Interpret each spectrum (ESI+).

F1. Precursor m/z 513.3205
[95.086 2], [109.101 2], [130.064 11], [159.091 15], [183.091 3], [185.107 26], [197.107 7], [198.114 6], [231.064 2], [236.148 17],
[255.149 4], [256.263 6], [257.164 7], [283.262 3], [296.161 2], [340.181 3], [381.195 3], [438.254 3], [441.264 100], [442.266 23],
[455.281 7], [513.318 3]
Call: Small ions: 159.091 C10H11N2+, 130.064 C9H8N+. No confident formula. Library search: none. Elutes at 567 s.

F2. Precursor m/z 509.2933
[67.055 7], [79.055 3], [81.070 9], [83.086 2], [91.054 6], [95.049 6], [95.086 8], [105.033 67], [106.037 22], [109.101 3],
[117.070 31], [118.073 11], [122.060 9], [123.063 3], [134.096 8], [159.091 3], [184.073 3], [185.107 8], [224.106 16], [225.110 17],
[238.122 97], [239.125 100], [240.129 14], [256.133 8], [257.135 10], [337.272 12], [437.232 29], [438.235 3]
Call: Small ions: 134.096 C9H12N+, 122.060 C7H8NO+, 117.070 C9H9+, 95.086 C7H11+, 95.049 C6H7O+, 91.054 C7H7+, 81.070 C6H9+, 67.055 C5H7+. No confident formula. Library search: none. Elutes at 568 s.

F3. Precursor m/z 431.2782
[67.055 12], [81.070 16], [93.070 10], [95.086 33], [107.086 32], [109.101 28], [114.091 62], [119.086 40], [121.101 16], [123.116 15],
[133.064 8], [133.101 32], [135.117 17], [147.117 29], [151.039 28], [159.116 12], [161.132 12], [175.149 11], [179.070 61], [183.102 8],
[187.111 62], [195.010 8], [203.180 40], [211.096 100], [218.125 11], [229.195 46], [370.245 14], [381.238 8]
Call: Tentatively Insuetusin B1, COC(=O)C1=C(C)C2(C)CC3C(C)(CCC4C(C)(C)C(O)CCC34C)OC2=C(C)C1=O or a related isomer (C26H38O5, [M+H]+). Confidence 0.51. Elutes at 567 s.
Peaks: 67.055: C5H7+; 81.070: C6H9+; 93.070: C7H9+; 95.086: C7H11+; 107.086: C8H11+; 109.101: C8H13+; 119.086: C9H11+; 121.101: C9H13+; 123.116: C9H15+; 133.064: C9H9O+; 133.101: C10H13+; 135.117: C10H15+; 147.117: C11H15+; 151.039: C8H7O3+; 159.116: C12H15+; 161.132: C12H17+; 179.070: C10H11O3+; 183.102: C10H15O3+; 187.111: C13H15O+; 203.180: C15H23+; 211.096: C11H15O4+; 229.195: C17H25+

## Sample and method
Organisms in the study include: Bacteria, Fungi
Mass spectrometer: Q Exactive Plus
Study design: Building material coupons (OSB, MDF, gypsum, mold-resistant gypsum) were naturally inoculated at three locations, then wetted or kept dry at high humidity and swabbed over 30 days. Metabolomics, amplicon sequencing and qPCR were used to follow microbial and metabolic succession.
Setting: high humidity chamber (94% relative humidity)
Material: building material coupon swab
Project: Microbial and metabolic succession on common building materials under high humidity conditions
